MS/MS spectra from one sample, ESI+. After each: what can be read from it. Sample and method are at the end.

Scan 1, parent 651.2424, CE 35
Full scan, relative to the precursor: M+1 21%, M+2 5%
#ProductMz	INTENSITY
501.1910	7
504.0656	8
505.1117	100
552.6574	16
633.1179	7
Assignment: Ranked ion formulas (unconfirmed): C35H39O12+ (score 0.37, explains 57%). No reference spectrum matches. RT 12.0 min.

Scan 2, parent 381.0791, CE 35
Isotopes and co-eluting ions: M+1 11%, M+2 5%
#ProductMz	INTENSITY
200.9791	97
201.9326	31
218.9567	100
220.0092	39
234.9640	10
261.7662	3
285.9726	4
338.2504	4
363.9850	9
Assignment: Reads as inorganic or metal-containing ion. RT 13.5 min.

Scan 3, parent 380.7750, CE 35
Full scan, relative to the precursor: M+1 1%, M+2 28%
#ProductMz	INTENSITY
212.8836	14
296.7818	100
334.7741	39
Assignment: Reads as inorganic or metal-containing ion. This scan alone may not settle the call. RT 11.3 min.

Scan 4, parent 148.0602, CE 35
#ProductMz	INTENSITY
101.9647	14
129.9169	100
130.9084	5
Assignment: Tentative composition C5H10NO4+. Much of the strong signal is not assigned to this ion. The spectrum may be mixed. RT 12.1 min.

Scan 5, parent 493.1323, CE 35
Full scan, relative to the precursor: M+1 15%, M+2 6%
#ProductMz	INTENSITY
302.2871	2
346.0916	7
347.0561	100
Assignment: Ranked ion formulas (unconfirmed): C22H22N4NaO8+ (score 0.10, explains 83%). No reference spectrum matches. RT 12.0 min.

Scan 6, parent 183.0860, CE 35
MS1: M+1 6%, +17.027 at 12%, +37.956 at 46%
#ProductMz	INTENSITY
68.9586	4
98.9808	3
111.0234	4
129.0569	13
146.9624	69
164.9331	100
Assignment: Tentative composition C6H15O6+. Much of the strong signal is not assigned to this ion. RT 12.2 min.

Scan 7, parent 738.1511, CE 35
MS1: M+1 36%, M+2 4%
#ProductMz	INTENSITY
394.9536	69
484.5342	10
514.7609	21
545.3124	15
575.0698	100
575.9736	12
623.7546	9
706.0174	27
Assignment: Ranked ion formulas (unconfirmed): C31H32NO20+ (score 0.25, explains 44%). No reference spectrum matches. RT 13.5 min.

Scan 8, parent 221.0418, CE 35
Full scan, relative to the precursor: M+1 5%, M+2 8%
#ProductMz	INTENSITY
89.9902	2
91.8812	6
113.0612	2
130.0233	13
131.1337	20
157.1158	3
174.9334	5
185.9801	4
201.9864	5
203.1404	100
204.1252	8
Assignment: Tentative composition C6H14KO6+. This ion alone may not settle the call. Much of the strong signal is not assigned to this ion. RT 12.3 min.

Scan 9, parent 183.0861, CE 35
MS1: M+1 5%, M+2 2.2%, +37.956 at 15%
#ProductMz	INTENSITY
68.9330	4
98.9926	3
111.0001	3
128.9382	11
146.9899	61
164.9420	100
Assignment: Tentative composition C6H15O6+. Much of the strong signal is not assigned to this ion. RT 12.7 min.

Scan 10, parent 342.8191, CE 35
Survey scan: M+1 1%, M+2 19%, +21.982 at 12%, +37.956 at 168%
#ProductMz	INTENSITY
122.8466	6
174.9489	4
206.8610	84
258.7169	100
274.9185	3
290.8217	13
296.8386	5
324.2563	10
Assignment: Reads as inorganic or metal-containing ion. RT 11.4 min.

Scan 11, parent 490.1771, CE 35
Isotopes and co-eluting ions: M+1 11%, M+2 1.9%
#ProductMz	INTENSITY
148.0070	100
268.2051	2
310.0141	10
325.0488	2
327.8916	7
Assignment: Ranked ion formulas (unconfirmed): C25H27F3N3O2S+ (score 0.55, explains 86%). Top candidate: [M+H]+ of C25H26F3N3O2S. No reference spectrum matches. RT 13.1 min.

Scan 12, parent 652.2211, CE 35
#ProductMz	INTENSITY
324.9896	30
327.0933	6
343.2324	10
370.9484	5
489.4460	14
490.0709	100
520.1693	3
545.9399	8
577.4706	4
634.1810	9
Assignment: Ranked ion formulas (unconfirmed): C28H39NNaO15+ (score 0.13, explains 69%). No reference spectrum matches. RT 12.6 min.

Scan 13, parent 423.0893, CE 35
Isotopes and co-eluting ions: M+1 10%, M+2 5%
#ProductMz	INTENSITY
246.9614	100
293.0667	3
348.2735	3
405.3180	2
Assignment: Ranked ion formulas (unconfirmed): C15H23N2O8S2+ (score 0.21, explains 71%). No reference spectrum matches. RT 14.1 min.

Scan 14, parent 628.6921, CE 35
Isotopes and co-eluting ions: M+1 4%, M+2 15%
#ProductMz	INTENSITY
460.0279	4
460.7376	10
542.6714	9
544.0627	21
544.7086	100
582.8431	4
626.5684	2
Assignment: Reads as inorganic or metal-containing ion. RT 11.4 min.

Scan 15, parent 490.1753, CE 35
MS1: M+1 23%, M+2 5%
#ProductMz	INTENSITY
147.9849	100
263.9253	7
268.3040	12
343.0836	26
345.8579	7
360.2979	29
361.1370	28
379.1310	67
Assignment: No confident formula. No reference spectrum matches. RT 12.1 min.

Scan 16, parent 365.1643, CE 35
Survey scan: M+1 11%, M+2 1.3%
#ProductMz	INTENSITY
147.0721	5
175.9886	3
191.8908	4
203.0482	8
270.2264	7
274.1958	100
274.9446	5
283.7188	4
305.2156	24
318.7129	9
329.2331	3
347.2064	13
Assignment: Tentative composition C12H29O12+. This ion alone may not settle the call. Much of the strong signal is not assigned to this ion. RT 12.3 min.

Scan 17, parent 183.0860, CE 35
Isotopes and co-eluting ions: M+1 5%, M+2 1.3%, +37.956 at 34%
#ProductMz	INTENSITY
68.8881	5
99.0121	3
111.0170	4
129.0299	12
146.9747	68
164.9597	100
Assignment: Tentative composition C6H15O6+. This scan alone may not settle the call. Much of the strong signal is not assigned to this ion. RT 12.2 min.

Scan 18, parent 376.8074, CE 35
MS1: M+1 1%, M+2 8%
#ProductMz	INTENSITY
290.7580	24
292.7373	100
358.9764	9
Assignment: Reads as inorganic or metal-containing ion. RT 11.3 min.

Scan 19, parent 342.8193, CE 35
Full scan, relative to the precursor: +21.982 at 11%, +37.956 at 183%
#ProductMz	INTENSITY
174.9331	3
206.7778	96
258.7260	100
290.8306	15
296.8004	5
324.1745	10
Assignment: Reads as inorganic or metal-containing ion. RT 11.4 min.

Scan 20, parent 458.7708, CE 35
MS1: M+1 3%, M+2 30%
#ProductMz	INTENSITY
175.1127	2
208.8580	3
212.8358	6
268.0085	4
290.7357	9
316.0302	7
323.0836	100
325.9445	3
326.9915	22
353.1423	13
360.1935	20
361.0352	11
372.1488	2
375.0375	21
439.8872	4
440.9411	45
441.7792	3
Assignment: Reads as inorganic or metal-containing ion. This scan alone may not settle the call. RT 11.5 min.

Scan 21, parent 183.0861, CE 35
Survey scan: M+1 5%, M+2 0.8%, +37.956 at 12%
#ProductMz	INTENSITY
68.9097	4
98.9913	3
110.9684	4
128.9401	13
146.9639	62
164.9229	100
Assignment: Tentative composition C6H15O6+. This scan alone may not settle the call. Much of the strong signal is not assigned to this ion. RT 12.7 min.

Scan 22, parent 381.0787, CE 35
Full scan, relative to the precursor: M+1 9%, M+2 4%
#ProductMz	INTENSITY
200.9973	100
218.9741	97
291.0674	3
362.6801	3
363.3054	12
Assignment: Ranked ion formulas (unconfirmed): C13H21N2O7S2+ (score 0.65, explains 63%). Top candidate: [M+H]+ of C13H20N2O7S2. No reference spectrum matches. RT 13.6 min.

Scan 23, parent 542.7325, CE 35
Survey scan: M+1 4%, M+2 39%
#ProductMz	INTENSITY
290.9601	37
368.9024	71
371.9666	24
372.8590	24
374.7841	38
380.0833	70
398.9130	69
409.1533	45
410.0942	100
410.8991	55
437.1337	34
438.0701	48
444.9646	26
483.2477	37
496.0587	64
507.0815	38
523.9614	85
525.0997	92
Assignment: Reads as inorganic or metal-containing ion. This scan alone may not settle the call. RT 11.5 min.

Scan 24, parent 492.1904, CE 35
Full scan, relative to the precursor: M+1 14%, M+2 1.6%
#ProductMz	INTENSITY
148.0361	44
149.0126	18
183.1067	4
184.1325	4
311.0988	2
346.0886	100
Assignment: Ranked ion formulas (unconfirmed): C21H36NO8P2+ (score 0.41, explains 84%). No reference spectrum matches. RT 12.3 min.

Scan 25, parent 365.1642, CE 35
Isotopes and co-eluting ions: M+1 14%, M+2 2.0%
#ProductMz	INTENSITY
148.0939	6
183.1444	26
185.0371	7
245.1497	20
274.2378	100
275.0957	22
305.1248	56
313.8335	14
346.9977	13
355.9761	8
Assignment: Tentative composition C12H29O12+. This ion alone may not settle the call. Much of the strong signal is not assigned to this ion. RT 12.2 min.

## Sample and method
Listed for the study as a whole: Petroselinum crispum, blank sample
Mass spectrometer: LTQ-FT (Thermo Fisher Scientific)
Sample metadata: tissue: root; treatment: cultivation shelf grown; cultivar: Paramount; organism: Petroselinum crispum
Data set: LC-MS analysis of parsley
